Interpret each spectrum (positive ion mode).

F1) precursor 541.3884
79.0544(98) = C6H7+|81.0700(69) = C6H9+|91.0542(63) = C7H7+|93.0699(100) = C7H9+|95.0491(26) = C6H7O+|95.0855(51) = C7H11+|105.0699(52) = C8H9+|107.0855(39) = C8H11+|119.0855(35) = C9H11+|121.1012(27) = C9H13+|147.1168(46) = C11H15+|171.1168(36) = C13H15+|207.1380(28) = C13H19O2+|541.3887(87) = C34H53O5+ precursor
Annotation: Best ion formula, uncertain: C34H53O5+. It comes off at 13.8 min.

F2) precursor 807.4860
73.0287(3) = C3H5O2+|79.0544(3) = C6H7+|81.0338(3) = C5H5O+|81.0701(4) = C6H9+|85.0285(6) = C4H5O2+|93.0699(5) = C7H9+|95.0856(4) = C7H11+|97.0284(5) = C5H5O2+|107.0855(3) = C8H11+|121.1011(4) = C9H13+|311.1823(18) = C15H28NaO5+|519.2922(8) = C27H44NaO8+|529.2623(12)|807.4869(100) = C42H72NaO13+ precursor
Annotation: Best ion formula, uncertain: C42H72NaO13+. It comes off at 13.9 min.

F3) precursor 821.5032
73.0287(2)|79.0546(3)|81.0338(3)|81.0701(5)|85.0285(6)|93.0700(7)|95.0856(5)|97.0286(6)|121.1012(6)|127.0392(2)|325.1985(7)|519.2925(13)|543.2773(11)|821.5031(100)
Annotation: Small ions: 127.0392 C6H7O3+, 121.1012 C9H13+, 97.0286 C5H5O2+, 95.0856 C7H11+, 93.0700 C7H9+, 85.0285 C4H5O2+, 81.0701 C6H9+, 81.0338 C5H5O+, 79.0546 C6H7+, 73.0287 C3H5O2+. It comes off at 14.3 min.

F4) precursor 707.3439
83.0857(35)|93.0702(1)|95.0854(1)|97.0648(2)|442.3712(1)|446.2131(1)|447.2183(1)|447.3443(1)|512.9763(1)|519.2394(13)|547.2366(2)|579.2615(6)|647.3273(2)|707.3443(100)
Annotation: Ranked ion formulas (unconfirmed): C31H56NaO16+, score 0.10. Small ions: 83.0857 C6H11+. It comes off at 14.3 min.

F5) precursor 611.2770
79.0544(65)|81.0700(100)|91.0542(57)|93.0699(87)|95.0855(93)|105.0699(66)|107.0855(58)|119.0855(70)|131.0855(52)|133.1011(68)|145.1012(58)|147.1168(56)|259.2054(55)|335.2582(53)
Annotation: Ranked ion formulas (unconfirmed): C24H43N4O14+, score 0.22; C34H44O8P+, score 0.21. Small ions: 147.1168 C11H15+, 145.1012 C11H13+, 133.1011 C10H13+, 131.0855 C10H11+, 119.0855 C9H11+, 107.0855 C8H11+, 105.0699 C8H9+, 95.0855 C7H11+, 93.0699 C7H9+, 91.0542 C7H7+, 81.0700 C6H9+, 79.0544 C6H7+. Possible markers: 91.0542 (benzyl or tropylium). It comes off at 14.5 min.

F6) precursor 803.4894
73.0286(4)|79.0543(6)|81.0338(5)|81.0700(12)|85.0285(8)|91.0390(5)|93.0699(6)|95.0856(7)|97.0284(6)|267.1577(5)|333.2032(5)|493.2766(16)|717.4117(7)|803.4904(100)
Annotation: Small ions: 97.0284 C5H5O2+, 95.0856 C7H11+, 93.0699 C7H9+, 91.0390 C3H7O3+, 85.0285 C4H5O2+, 81.0700 C6H9+, 81.0338 C5H5O+, 79.0543 C6H7+, 73.0286 C3H5O2+. It comes off at 13.9 min.

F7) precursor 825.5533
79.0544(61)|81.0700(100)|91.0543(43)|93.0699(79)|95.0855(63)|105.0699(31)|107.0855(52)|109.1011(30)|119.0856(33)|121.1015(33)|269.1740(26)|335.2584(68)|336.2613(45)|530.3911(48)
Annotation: Small ions: 121.1015 C9H13+, 119.0856 C9H11+, 109.1011 C8H13+, 107.0855 C8H11+, 105.0699 C8H9+, 95.0855 C7H11+, 93.0699 C7H9+, 91.0543 C7H7+, 81.0700 C6H9+, 79.0544 C6H7+. Possible markers: 91.0543 (benzyl or tropylium). It comes off at 14.1 min.

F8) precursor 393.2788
81.0700(44) = C6H9+|93.0699(56) = C7H9+|95.0856(52) = C7H11+|105.0699(52) = C8H9+|107.0855(59) = C8H11+|109.0648(35) = C7H9O+|109.1012(34) = C8H13+|119.0855(66) = C9H11+|121.1012(38) = C9H13+|133.1012(40) = C10H13+|135.0805(38) = C9H11O+|145.1013(48) = C11H13+|159.1170(35) = C12H15+|347.2582(100)
Annotation: Best ion formula, uncertain: C27H37O2+. It comes off at 13.7 min.
Chance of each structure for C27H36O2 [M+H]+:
  0.44 3-hydroxy-10'-apo-alpha-carotenal, CC(C=CC=O)=CC=CC=C(C)C=CC=C(C)C=CC1C(C)=CC(O)CC1(C)C
  0.09 CC(C=CC=O)=CC=CC=C(C)C=CC=C(C)C1C=C2C(C)(C)CCCC2(C)O1
  0.47 other

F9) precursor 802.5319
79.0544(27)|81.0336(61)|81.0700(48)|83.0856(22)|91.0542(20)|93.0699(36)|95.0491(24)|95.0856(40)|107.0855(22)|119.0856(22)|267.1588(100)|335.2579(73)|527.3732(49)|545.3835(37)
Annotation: Small ions: 119.0856 C9H11+, 107.0855 C8H11+, 95.0856 C7H11+, 95.0491 C6H7O+, 93.0699 C7H9+, 91.0542 C7H7+, 83.0856 C6H11+, 81.0700 C6H9+, 81.0336 C5H5O+, 79.0544 C6H7+. Possible markers: 91.0542 (benzyl or tropylium). It comes off at 14.0 min.

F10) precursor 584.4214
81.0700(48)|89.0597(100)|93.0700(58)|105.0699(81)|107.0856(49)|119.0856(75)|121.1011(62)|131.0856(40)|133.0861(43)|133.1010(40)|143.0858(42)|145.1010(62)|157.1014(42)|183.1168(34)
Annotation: Small ions: 157.1014 C12H13+, 145.1010 C11H13+, 143.0858 C11H11+, 133.1010 C10H13+, 133.0861 C6H13O3+, 131.0856 C10H11+, 121.1011 C9H13+, 119.0856 C9H11+, 107.0856 C8H11+, 105.0699 C8H9+, 93.0700 C7H9+, 89.0597 C4H9O2+, 81.0700 C6H9+. Possible markers: 133.0861 (polyethylene glycol unit), 89.0597 (polyethylene glycol unit). It comes off at 14.2 min.

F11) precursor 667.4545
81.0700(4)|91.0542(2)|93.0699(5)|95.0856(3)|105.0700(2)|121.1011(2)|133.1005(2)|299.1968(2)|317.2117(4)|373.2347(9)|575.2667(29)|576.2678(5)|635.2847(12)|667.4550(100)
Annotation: Best ion formula, uncertain: C39H64NaO7+. This ion alone may not settle the call. It comes off at 14.0 min.

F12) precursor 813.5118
73.0287(2) = C3H5O2+|79.0545(4) = C6H7+|81.0699(3) = C6H9+|85.0284(2) = C4H5O2+|91.0544(2) = C7H7+|95.0855(7) = C7H11+|97.0283(2) = C5H5O2+|109.1009(3) = C8H13+|353.1803(2) = C15H29O9+|466.8089(2)|519.2919(12) = C27H44NaO8+|535.2875(10) = C27H44NaO9+|793.0848(2)|813.5129(100) = C45H74NaO11+ precursor
Annotation: Best ion formula, uncertain: C45H74NaO11+. It comes off at 14.8 min.

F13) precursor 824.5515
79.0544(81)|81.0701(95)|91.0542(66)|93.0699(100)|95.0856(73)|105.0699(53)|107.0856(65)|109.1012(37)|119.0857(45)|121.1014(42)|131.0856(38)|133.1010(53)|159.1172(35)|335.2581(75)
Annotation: Small ions: 159.1172 C12H15+, 133.1010 C10H13+, 131.0856 C10H11+, 121.1014 C9H13+, 119.0857 C9H11+, 109.1012 C8H13+, 107.0856 C8H11+, 105.0699 C8H9+, 95.0856 C7H11+, 93.0699 C7H9+, 91.0542 C7H7+, 81.0701 C6H9+, 79.0544 C6H7+. Possible markers: 91.0542 (benzyl or tropylium). It comes off at 14.3 min.

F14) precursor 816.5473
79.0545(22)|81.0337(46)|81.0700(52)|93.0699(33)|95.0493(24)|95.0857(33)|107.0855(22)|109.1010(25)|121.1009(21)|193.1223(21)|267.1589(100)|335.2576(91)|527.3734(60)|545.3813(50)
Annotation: Small ions: 121.1009 C9H13+, 109.1010 C8H13+, 107.0855 C8H11+, 95.0857 C7H11+, 95.0493 C6H7O+, 93.0699 C7H9+, 81.0700 C6H9+, 81.0337 C5H5O+, 79.0545 C6H7+. It comes off at 14.3 min.

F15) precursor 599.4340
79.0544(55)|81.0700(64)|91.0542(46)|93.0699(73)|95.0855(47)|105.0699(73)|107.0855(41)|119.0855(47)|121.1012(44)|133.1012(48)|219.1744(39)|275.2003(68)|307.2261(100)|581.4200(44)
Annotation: Ranked ion formulas (unconfirmed): C30H63O11+, score 0.43; C34H63O6S+, score 0.12. Small ions: 133.1012 C10H13+, 121.1012 C9H13+, 119.0855 C9H11+, 107.0855 C8H11+, 105.0699 C8H9+, 95.0855 C7H11+, 93.0699 C7H9+, 91.0542 C7H7+, 81.0700 C6H9+, 79.0544 C6H7+. Possible markers: 91.0542 (benzyl or tropylium). It comes off at 14.1 min.

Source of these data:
Source: Solanum lycopersicum
Acquired on: Q Exactive
Preparation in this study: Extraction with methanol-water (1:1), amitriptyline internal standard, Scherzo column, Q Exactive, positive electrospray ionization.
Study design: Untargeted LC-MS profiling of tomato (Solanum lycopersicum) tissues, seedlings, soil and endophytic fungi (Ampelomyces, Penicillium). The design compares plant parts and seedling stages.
Sample metadata: method: Scherzo column, positive ESI, Q Exactive; time: 2 days post planting; material: Seedling; extract: methanol-water (1:1)
Data set: Tomato Endophyte Positive Mode
Accession: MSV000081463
